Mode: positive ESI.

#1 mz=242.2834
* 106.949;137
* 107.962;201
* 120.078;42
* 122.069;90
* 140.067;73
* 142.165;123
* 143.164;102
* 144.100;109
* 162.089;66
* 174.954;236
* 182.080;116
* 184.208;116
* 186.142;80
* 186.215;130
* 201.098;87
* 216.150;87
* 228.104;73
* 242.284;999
Ion formula probably C16H36N+. This scan alone may not settle the call. tR 9.9 min.

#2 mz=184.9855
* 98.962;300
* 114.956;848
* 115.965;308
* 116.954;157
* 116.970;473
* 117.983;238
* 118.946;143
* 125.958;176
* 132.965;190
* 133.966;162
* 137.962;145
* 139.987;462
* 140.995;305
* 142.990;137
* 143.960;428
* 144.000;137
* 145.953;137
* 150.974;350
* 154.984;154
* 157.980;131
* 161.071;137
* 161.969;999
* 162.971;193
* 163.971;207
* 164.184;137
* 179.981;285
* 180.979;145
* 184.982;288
Likely inorganic or metal-containing ion. This scan alone may not settle the call. tR 10.0 min.

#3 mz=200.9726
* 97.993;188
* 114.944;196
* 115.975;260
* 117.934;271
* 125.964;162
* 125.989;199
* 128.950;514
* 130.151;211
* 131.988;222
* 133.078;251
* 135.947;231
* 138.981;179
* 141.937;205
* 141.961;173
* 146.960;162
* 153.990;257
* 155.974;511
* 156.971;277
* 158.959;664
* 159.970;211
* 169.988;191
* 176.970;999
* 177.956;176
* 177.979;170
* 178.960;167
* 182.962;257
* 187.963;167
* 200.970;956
Ion formula probably C9H3ClNaO2+. Some main peaks are unassigned, so the spectrum may be mixed. tR 10.0 min.

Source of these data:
Sample origin: Homo sapiens
Mass spectrometer: maXis
Study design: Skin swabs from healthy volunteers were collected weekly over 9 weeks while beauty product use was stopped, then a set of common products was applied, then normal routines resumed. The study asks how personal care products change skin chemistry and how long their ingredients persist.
Material: skin swab, Foot
Method: C18 positive ESI, maXis Q-TOF
Treatment: personal products before study
Time: week 0
Clinical group: healthy
Dataset: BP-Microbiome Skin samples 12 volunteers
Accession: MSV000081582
